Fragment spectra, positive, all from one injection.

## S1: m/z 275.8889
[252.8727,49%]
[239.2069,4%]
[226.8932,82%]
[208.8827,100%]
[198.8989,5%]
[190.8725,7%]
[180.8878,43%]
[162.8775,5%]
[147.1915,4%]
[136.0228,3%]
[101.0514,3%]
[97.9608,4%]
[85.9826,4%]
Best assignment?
Reads as inorganic or metal-containing ion. Retention 275 s.

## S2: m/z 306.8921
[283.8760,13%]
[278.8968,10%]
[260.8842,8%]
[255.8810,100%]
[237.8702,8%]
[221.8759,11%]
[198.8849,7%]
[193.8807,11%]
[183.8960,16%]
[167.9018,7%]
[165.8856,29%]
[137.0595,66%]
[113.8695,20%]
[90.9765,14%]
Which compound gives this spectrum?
Reads as inorganic or metal-containing ion. Retention 270 s.

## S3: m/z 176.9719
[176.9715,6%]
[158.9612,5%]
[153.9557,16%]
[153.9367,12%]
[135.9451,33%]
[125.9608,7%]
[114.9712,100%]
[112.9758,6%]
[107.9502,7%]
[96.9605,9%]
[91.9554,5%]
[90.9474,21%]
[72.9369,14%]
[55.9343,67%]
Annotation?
Reads as inorganic or metal-containing ion. Retention 279 s.

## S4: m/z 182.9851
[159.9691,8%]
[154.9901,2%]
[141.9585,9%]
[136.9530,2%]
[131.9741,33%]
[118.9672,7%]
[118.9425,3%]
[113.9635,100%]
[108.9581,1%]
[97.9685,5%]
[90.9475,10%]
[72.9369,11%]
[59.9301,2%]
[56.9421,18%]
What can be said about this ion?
Reads as inorganic or metal-containing ion. Retention 272 s.

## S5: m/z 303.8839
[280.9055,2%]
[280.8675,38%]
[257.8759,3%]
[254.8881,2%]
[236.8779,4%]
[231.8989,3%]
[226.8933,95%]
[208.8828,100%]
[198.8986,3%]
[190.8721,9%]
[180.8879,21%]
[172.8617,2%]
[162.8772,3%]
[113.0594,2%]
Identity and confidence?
Reads as inorganic or metal-containing ion. Retention 281 s.

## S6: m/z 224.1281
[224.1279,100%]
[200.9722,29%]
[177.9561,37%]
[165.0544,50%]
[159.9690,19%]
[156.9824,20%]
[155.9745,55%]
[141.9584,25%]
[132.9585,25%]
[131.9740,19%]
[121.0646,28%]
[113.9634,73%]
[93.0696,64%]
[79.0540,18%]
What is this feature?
Best ion formula, uncertain: C12H18NO3+. Much of the strong signal is not assigned to this ion. Retention 272 s.

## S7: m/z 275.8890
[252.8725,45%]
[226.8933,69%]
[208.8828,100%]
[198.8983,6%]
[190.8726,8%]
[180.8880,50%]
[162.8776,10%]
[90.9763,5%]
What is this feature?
Reads as inorganic or metal-containing ion. Retention 269 s.

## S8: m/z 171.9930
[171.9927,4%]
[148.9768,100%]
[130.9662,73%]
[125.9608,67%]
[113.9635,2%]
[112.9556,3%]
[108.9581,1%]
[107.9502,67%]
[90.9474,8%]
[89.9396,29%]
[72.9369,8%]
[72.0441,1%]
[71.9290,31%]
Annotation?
Reads as inorganic or metal-containing ion. Retention 280 s.

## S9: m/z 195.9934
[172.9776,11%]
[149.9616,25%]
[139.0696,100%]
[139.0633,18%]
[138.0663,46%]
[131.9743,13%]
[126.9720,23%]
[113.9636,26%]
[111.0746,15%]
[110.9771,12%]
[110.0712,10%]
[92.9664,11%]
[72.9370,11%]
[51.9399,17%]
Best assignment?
Reads as inorganic or metal-containing ion. Retention 270 s.

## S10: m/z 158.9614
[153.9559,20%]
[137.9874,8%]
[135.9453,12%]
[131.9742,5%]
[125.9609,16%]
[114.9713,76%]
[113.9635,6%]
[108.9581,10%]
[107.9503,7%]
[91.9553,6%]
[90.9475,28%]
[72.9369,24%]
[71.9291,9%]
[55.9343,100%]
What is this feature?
Reads as inorganic or metal-containing ion. Retention 282 s.

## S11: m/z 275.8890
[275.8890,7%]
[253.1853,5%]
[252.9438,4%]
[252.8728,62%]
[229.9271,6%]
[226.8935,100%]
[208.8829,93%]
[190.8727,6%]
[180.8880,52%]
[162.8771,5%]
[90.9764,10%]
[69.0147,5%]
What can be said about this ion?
Reads as inorganic or metal-containing ion. Retention 282 s.

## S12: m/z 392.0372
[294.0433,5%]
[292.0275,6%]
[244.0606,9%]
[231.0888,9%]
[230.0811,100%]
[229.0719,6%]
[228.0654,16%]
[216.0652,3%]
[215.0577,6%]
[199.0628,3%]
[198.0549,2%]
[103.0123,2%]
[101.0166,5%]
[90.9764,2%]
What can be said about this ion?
Likely formula C16H13N3O5S2 ([M+H]+, ion C16H14N3O5S2+). Class: Benzene and substituted derivatives. A better scan would help confirm this. Retention 282 s.
Annotated peaks: 294.0433: C13H12NO5S+; 292.0275: C13H10NO5S+; 244.0606: C13H10NO4+; 230.0811: C13H12NO3+; 228.0654: C13H10NO3+; 101.0166: C3H5N2S+

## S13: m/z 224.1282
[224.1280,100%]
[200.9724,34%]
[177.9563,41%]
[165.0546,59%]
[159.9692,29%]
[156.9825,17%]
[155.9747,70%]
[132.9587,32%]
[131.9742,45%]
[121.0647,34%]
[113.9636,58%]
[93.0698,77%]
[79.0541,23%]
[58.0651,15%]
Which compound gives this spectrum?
Best ion formula, uncertain: C12H18NO3+. Much of the strong signal is not assigned to this ion. Retention 278 s.

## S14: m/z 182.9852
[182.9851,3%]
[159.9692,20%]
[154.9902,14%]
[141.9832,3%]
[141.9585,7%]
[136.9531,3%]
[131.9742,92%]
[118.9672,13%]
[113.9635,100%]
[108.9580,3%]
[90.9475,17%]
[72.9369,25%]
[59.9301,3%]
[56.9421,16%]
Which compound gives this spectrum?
Reads as inorganic or metal-containing ion. Retention 283 s.

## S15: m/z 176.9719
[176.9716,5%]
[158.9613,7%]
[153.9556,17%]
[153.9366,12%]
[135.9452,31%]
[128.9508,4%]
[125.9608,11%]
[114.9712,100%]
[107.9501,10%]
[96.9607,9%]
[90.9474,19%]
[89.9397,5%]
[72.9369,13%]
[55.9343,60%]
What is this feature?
Reads as inorganic or metal-containing ion. Retention 273 s.

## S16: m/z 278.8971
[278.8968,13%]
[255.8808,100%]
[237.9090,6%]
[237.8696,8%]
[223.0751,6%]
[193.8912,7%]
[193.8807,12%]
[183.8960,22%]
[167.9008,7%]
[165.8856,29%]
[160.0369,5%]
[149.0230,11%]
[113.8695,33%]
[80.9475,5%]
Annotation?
Reads as inorganic or metal-containing ion. Retention 274 s.

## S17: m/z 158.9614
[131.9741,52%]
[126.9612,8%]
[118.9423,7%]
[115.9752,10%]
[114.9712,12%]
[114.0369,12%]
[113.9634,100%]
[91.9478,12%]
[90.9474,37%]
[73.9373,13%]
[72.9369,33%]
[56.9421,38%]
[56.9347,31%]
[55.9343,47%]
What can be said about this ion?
Reads as inorganic or metal-containing ion. Retention 276 s.

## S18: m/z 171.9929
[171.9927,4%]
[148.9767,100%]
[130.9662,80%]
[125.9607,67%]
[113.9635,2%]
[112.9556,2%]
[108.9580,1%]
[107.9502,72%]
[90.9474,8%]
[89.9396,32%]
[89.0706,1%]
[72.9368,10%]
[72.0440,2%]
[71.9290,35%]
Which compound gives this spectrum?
Reads as inorganic or metal-containing ion. Retention 274 s.

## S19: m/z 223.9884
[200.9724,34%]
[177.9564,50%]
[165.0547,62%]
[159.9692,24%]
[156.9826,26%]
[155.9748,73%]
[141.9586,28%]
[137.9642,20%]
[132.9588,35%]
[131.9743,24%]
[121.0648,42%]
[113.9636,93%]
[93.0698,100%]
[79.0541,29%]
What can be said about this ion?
Reads as inorganic or metal-containing ion. Retention 279 s.

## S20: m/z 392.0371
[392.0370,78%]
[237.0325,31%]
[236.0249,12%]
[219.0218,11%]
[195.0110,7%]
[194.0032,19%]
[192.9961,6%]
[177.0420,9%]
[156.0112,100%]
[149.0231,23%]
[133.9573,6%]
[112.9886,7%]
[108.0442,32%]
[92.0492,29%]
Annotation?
Likely formula C16H13N3O5S2 ([M+H]+, ion C16H14N3O5S2+). Class: Benzene and substituted derivatives. A better scan would help confirm this. Retention 270 s.
Annotated peaks: 392.0370: precursor; 237.0325: C10H9N2O3S+; 236.0249: C10H8N2O3S+•; 219.0218: C10H7N2O2S+; 195.0110: C9H7O3S+; 194.0032: C9H6O3S+•; 156.0112: C6H6NO2S+; 149.0231: C8H5O3+; 108.0442: C6H6NO+; 92.0492: C6H6N+

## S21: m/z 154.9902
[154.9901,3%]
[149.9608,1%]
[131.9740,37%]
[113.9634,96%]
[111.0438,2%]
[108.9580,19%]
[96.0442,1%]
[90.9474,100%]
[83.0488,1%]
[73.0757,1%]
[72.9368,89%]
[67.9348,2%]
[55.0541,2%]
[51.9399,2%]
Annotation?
Reads as inorganic or metal-containing ion. Retention 275 s.

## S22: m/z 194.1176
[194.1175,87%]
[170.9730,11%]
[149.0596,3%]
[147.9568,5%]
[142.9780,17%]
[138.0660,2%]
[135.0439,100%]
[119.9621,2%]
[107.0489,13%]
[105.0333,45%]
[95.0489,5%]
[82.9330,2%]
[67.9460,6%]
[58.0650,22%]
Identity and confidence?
Likely formula C11H16NO2 ([M]+, ion C11H16NO2+). Retention 272 s.
Annotated peaks: 194.1175: precursor; 135.0439: C8H7O2+; 107.0489: C7H7O+; 105.0333: C7H5O+; 95.0489: C6H7O+; 58.0650: C3H8N+
Chance of each structure for C11H16NO2 [M]+: (4-carboxyphenyl)methyl-trimethylazanium, C[N+](C)(C)Cc1ccc(C(=O)O)cc1 (0.54); (3-carboxyphenyl)methyl-trimethylazanium, C[N+](C)(C)Cc1cccc(C(=O)O)c1 (0.06); not listed (0.40)

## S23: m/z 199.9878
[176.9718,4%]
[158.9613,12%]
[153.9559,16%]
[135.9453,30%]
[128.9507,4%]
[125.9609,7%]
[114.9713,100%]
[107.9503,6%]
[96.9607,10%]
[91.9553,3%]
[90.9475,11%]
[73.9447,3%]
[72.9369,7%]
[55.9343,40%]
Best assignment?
Reads as inorganic or metal-containing ion. Retention 274 s.

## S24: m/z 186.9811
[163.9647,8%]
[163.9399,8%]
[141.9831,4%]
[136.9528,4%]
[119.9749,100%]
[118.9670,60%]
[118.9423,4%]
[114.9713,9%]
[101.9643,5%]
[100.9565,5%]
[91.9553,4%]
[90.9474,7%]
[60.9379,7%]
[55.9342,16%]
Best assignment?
Reads as inorganic or metal-containing ion. Retention 269 s.

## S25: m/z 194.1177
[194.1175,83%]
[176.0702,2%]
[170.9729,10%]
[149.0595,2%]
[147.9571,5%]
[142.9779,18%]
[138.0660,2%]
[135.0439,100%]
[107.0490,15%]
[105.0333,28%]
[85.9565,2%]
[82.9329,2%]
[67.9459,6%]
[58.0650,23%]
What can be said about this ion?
Likely formula C11H16NO2 ([M]+, ion C11H16NO2+). Retention 278 s.
Annotated peaks: 194.1175: precursor; 135.0439: C8H7O2+; 107.0490: C7H7O+; 105.0333: C7H5O+; 58.0650: C3H8N+
Chance of each structure for C11H16NO2 [M]+: (4-carboxyphenyl)methyl-trimethylazanium, C[N+](C)(C)Cc1ccc(C(=O)O)cc1 (0.55); (3-carboxyphenyl)methyl-trimethylazanium, C[N+](C)(C)Cc1cccc(C(=O)O)c1 (0.06); not listed (0.39)

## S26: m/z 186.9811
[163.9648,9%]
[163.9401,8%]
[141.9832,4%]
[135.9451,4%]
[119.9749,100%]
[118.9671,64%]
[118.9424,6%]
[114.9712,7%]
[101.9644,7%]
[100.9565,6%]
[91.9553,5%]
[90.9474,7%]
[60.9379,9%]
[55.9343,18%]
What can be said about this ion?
Reads as inorganic or metal-containing ion. Retention 278 s.

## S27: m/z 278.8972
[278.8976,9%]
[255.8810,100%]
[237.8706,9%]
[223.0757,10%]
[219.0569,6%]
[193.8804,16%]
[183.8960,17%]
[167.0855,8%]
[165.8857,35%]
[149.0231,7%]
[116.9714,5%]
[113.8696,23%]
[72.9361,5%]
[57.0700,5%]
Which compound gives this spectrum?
Reads as inorganic or metal-containing ion. Retention 282 s.

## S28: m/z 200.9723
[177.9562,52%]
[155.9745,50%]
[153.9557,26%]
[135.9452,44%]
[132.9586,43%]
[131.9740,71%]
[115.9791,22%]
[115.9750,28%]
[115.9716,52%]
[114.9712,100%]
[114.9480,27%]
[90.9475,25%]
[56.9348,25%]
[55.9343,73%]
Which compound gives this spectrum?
Reads as inorganic or metal-containing ion. Retention 276 s.

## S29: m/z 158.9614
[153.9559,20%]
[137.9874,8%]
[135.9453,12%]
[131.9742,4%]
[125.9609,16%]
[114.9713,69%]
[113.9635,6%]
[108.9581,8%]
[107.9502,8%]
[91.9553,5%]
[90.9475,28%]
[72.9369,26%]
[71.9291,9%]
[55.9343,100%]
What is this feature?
Reads as inorganic or metal-containing ion. Retention 272 s.

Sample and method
Instrument: Orbitrap Fusion Lumos
Method: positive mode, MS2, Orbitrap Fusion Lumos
Run type: pooled QC
Dataset: DOM LCMS-Interlab Study 2021 Lab5, version 2
